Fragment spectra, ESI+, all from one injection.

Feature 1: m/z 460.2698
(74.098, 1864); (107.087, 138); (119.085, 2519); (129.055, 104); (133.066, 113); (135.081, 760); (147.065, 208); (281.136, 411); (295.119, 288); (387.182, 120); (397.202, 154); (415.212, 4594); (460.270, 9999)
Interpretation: Best ion formula, uncertain: C26H38NO6+. Confidence 0.59. Elutes at 31 s.
Fragment ions: 74.098: C4H12N+ | 119.085: C9H11+ | 135.081: C9H11O+ | 147.065: C6H11O4+ | 295.119: C15H19O6+ | 415.212: C24H31O6+ | 460.270: C26H38NO6+ (precursor)

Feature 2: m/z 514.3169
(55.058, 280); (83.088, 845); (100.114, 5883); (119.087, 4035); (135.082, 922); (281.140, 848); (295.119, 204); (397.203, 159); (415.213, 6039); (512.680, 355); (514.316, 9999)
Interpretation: Small ions: 119.087 C9H11+, 100.114 C6H14N+. Candidate ion formulas, none certain: C30H44NO6+ (85% of fragment height). Elutes at 35 s.

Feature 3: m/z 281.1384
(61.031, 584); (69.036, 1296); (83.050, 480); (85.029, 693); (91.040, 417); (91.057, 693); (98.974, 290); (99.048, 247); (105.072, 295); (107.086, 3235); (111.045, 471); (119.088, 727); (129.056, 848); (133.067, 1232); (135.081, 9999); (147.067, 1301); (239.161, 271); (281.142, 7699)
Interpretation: Losses from the precursor: C6H10O4 to 135.081. Candidate ion formulas, none certain: C15H21O5+ (54% of fragment height). If right, neutral C15H20O5, [M+H]+. Under C15H21O5+: fragments: 147.067 C6H11O4+, 135.081 C9H11O+, 129.056 C6H9O3+, 111.045 C6H7O2+, 107.086 C8H11+, 91.040 C3H7O3+, 85.029 C4H5O2+, 83.050 C5H7O+. Elutes at 40 s.

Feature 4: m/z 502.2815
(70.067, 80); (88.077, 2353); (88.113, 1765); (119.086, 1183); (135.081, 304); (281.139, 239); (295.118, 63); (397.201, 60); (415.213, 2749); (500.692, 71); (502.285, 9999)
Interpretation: Small ions: 119.086 C9H11+, 88.113 C5H14N+, 88.077 C4H10NO+. Candidate ion formulas, none certain: C28H40NO7+ (93% of fragment height). Elutes at 44 s.

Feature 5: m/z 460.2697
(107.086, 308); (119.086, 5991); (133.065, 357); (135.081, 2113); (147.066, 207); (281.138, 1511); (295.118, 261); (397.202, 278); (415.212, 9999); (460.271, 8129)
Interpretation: Best ion formula, uncertain: C26H38NO6+. Confidence 0.59. Elutes at 51 s.
Fragment ions: 119.086: C9H11+ | 135.081: C9H11O+ | 281.138: C15H21O5+ | 415.212: C24H31O6+ | 460.271: C26H38NO6+ (precursor)

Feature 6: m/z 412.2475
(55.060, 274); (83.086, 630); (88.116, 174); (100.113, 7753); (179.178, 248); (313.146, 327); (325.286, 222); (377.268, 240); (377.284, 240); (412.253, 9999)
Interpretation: Small ions: 100.113 C6H14N+, 83.086 C6H11+. Candidate ion formulas, none certain: C25H34NO4+ (56% of fragment height). Elutes at 55 s.

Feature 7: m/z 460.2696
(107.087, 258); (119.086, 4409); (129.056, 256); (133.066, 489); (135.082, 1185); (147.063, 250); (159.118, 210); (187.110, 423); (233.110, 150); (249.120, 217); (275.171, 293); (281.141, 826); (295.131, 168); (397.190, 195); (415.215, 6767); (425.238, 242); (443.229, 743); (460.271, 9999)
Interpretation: Best ion formula, uncertain: C26H38NO6+. Confidence 0.59. Elutes at 64 s.
Fragment ions: 119.086: C9H11+ | 133.066: C9H9O+ | 135.082: C9H11O+ | 415.215: C24H31O6+ | 460.271: C26H38NO6+ (precursor)

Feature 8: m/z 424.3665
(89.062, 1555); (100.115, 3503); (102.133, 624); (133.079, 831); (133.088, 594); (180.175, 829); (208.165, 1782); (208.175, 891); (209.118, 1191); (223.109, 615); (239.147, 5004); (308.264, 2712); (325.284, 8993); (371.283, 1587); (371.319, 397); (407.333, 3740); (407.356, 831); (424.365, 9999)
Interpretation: Best ion formula, uncertain: C22H50NO6+. This ion alone may not settle the call. Elutes at 96 s.

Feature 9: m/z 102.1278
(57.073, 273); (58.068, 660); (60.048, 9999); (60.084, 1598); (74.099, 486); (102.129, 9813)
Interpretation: Best ion formula, uncertain: C6H16N+. Elutes at 139 s.

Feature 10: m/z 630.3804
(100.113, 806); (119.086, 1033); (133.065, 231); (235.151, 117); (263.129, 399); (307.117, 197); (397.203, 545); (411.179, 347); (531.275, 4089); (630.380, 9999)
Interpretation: Small ions: 119.086 C9H11+, 100.113 C6H14N+. Candidate ion formulas, none certain: C39H52NO6+ (97% of fragment height). Elutes at 144 s.

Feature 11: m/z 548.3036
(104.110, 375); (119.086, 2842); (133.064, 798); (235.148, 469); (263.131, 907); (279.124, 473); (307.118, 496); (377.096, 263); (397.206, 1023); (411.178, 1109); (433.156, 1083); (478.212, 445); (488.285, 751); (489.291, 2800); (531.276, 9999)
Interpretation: Best ion formula, uncertain: C33H42NO6+. Confidence 0.90. Elutes at 145 s.
Fragment ions: 119.086: C9H11+ | 133.064: C9H9O+ | 235.148: C18H19+ | 279.124: C15H19O5+ | 307.118: C16H19O6+ | 411.178: C24H27O6+ | 531.276: C33H39O6+

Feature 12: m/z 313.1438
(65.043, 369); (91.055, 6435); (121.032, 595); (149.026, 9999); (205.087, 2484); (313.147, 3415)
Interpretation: Composition C19H21O4+; not identified further. Elutes at 155 s.

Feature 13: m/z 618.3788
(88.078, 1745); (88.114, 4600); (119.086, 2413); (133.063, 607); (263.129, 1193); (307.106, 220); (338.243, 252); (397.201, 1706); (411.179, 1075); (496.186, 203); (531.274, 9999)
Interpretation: Best ion formula, uncertain: C29H58NNaO9P+. This ion alone may not settle the call. Confidence 0.54. Elutes at 158 s.
Fragment ions: 119.086: C9H11+ | 133.063: C7H10NaO+ | 263.129: C15H19O4+ | 397.201: C17H34O8P+ | 531.274: C24H45NaO9P+

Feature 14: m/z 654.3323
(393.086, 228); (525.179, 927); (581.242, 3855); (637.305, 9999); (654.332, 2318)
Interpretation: Tentatively CC(C)(C)c1ccc(OP2(=O)OCC3(CO2)COP(=O)(Oc2ccc(C(C)(C)C)cc2C(C)(C)C)OC3)c(C(C)(C)C)c1 (C33H50O8P2, [M+NH4]+). Confidence 0.63. Elutes at 164 s.
Ranked candidates for C33H50O8P2 [M+NH4]+: 0.63 CC(C)(C)c1ccc(OP2(=O)OCC3(CO2)COP(=O)(Oc2ccc(C(C)(C)C)cc2C(C)(C)C)OC3)c(C(C)(C)C)c1 | 0.37 none of these
Fragment ions: 525.179: C25H35O8P2+ | 581.242: C29H43O8P2+ | 637.305: C33H51O8P2+ | 654.332: C33H54NO8P2+ (precursor)

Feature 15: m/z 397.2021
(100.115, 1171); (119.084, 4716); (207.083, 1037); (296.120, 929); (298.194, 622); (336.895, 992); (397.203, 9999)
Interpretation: Composition C24H29O5+; not identified further. A better scan would help confirm this. Elutes at 179 s.

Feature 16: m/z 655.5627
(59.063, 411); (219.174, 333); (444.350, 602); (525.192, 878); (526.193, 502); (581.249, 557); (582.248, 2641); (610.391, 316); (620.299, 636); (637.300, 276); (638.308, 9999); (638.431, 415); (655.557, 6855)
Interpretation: Composition C38H75N2O6+; not identified further. This ion alone may not settle the call. Elutes at 180 s.

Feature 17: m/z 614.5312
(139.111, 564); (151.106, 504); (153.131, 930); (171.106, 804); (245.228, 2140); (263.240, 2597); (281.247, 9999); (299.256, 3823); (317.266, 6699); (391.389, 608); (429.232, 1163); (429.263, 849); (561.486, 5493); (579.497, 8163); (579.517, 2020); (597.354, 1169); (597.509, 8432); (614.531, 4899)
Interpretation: Likely formula C36H68O6 ([M+NH4]+, ion C36H72NO6+). Confidence 0.88. Elutes at 182 s.
Fragment ions: 139.111: C9H15O+ | 245.228: C18H29+ | 281.247: C18H33O2+ | 299.256: C18H35O3+ | 561.486: C36H65O4+ | 579.497: C36H67O5+ | 597.509: C36H69O6+ | 614.531: C36H72NO6+ (precursor)

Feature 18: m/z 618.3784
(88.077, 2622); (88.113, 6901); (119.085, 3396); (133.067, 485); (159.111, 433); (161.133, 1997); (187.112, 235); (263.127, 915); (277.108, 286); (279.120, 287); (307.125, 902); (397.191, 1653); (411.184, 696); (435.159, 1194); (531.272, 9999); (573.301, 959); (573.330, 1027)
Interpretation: Small ions: 88.113 C5H14N+, 88.077 C4H10NO+. Elutes at 182 s.

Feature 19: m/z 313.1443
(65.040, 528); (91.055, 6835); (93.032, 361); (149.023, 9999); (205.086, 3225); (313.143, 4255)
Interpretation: Likely Benzyl butyl phthalate, CCCCOC(=O)c1ccccc1C(=O)OCc1ccccc1 or a close isomer (C19H20O4, [M+H]+). Class: Benzene and substituted derivatives. Confidence 0.81. Elutes at 188 s.
Ranked candidates for C19H20O4 [M+H]+: 0.45 Benzyl butyl phthalate, CCCCOC(=O)c1ccccc1C(=O)OCc1ccccc1 | 0.55 none of these
Fragment ions: 65.040: C5H5+ | 91.055: C7H7+ | 149.023: C8H5O3+ | 205.086: C12H13O3+ | 313.143: C19H21O4+ (precursor)

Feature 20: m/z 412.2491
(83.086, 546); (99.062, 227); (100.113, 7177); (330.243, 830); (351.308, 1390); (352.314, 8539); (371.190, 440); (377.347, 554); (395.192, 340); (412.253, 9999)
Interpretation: Small ions: 100.113 C6H14N+, 83.086 C6H11+. Elutes at 189 s.

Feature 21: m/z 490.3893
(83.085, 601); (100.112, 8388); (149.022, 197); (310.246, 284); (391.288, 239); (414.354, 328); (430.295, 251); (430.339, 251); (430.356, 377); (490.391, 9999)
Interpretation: Likely formula C30H51NO4 ([M+H]+, ion C30H52NO4+). Confidence 0.86. Elutes at 189 s.
Fragment ions: 83.085: C6H11+ | 100.112: C6H14N+ | 490.391: C30H52NO4+ (precursor)

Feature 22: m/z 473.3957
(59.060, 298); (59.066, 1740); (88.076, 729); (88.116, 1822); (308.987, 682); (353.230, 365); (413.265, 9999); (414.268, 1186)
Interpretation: Best ion formula, uncertain: C29H54NaO3+. This ion alone may not settle the call. Elutes at 200 s.

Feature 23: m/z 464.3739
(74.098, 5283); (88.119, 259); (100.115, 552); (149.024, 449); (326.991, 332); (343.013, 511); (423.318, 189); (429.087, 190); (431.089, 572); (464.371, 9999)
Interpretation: Best ion formula, uncertain: C28H50NO4+. Class: Steroids and steroid derivatives. Confidence 0.76. Elutes at 204 s.
Fragment ions: 74.098: C4H12N+ | 149.024: C8H5O3+ | 464.371: C28H50NO4+ (precursor)

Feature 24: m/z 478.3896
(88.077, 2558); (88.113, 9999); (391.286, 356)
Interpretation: Candidate ion formulas, none certain: C29H52NO4+ (94% of fragment height). Under C29H52NO4+: peaks explained: 88.113 C5H14N+, 88.077 C4H10NO+. Elutes at 205 s.

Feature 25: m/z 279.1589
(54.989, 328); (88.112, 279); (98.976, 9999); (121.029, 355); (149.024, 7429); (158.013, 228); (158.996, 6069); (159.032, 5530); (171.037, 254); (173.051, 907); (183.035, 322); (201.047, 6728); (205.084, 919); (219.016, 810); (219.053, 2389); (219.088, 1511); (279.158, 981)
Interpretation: Reads as calcium adduct ion (CaC10H27N2O4+). Confidence 0.73. Elutes at 213 s.

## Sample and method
Sample origin: Homo sapiens
Method: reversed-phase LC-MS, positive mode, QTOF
Treatment: peak exercise
Material: plasma
Clinical group: healthy control
Dataset: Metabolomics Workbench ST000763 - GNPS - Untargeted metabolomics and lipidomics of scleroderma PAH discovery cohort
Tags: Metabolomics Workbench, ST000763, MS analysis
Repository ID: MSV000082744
